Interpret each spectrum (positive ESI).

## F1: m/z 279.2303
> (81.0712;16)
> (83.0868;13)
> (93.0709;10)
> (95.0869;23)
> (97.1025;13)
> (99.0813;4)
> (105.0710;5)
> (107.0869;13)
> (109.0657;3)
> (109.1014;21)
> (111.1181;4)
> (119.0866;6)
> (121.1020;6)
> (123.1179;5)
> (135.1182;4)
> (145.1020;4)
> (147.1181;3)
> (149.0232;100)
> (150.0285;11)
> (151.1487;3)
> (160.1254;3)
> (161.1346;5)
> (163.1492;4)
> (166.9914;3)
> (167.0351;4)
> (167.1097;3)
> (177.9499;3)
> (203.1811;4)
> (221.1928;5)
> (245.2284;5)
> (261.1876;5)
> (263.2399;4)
Small ions: 109.1014 C8H13+. tR 5.1 min.

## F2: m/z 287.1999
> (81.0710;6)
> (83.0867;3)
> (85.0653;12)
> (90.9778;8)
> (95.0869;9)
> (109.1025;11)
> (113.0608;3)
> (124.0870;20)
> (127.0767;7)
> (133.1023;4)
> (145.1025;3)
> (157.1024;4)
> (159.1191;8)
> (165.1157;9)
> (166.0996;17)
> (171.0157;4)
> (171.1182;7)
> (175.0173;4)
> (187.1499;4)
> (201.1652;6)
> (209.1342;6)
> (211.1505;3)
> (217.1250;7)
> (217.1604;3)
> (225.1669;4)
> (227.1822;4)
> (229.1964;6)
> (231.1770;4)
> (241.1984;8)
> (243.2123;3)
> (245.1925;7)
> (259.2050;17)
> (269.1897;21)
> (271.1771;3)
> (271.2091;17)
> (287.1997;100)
Mass differences fit H2O to 269.1897, CO2 to 243.2123. Small ions: 124.0870 C6H10N3+, 85.0653 C5H9O+. tR 5.2 min.

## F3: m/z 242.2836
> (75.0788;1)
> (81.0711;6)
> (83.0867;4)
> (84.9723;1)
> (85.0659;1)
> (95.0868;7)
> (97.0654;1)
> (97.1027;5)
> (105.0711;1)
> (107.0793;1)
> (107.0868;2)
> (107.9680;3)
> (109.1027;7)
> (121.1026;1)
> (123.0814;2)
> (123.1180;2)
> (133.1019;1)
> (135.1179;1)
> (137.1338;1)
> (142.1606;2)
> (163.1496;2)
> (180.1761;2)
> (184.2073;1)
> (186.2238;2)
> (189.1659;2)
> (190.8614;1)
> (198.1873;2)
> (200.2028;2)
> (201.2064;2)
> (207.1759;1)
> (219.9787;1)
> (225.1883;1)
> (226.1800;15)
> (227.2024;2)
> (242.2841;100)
Tentative composition C16H36N+. A better scan would help confirm this. tR 5.1 min.

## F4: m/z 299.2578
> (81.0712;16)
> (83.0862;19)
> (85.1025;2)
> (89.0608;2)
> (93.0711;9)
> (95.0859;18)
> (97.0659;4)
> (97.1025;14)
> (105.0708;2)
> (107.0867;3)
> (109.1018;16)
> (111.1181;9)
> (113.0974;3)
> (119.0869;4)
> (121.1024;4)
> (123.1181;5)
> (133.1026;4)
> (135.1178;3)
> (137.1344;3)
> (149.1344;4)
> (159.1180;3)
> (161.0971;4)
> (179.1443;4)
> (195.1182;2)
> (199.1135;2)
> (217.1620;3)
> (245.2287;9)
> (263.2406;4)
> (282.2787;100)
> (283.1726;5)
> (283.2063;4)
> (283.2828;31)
Ion formula C18H35O3+; adduct and structure open. A better scan would help confirm this. Much of the strong signal is not assigned to this ion. tR 5.2 min.

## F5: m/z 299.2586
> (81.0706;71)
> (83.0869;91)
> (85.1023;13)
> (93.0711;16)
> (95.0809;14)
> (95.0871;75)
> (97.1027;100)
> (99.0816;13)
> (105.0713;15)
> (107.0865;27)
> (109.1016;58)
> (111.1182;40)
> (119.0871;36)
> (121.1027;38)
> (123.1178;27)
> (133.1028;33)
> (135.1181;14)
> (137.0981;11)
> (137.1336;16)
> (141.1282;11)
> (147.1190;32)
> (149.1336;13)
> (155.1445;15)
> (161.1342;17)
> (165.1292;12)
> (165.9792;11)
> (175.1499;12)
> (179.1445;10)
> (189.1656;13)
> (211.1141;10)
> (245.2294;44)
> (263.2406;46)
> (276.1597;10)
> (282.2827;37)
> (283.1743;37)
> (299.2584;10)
Ion formula C18H35O3+; adduct and structure open. A better scan would help confirm this. tR 5.1 min.

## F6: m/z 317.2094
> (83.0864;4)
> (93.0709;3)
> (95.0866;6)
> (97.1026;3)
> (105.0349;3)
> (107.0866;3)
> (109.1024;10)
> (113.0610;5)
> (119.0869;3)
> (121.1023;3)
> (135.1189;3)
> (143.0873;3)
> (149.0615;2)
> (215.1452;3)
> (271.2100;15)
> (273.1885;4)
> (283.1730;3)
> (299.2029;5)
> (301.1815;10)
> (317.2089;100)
Tentative composition C18H30NaO3+. Another ion of the same compound would help confirm this. tR 5.1 min.

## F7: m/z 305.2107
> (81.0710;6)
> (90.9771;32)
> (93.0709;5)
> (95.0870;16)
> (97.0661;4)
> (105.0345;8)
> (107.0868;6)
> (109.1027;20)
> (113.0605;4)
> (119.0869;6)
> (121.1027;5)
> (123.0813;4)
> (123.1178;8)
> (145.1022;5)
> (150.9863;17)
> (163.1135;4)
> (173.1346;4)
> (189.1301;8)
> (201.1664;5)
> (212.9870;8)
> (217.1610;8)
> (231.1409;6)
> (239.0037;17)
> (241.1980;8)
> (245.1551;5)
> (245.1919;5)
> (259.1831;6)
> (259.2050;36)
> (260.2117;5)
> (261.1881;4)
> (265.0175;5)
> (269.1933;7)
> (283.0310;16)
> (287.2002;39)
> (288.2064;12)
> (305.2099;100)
Mass differences fit H2O to 287.2002, C2H4O2 to 245.1919. Small ions: 123.0813 C8H11O+, 113.0605 C6H9O2+. tR 5.0 min.

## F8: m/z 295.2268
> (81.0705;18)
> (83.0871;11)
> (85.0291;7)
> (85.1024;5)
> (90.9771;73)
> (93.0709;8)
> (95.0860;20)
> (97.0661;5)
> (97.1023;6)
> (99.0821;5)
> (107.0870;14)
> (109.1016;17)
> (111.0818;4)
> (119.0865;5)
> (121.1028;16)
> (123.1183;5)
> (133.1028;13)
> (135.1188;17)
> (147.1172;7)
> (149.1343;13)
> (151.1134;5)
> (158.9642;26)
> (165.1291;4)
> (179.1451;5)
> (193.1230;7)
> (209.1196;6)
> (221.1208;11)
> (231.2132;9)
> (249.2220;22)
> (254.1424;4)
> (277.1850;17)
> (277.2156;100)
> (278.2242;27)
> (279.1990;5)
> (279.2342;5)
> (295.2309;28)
Ion formula C18H31O3+; adduct and structure open. tR 5.1 min.

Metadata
Source given for the study: drinking fountain
Instrument: Q Exactive
Preparation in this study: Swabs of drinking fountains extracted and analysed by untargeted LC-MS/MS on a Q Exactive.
Material: drinking fountain swab
Setting: public drinking fountain
Study: Wide MS Course Human Habitat Group 5
Tags: Metabolomics, Meta-metabolimcs
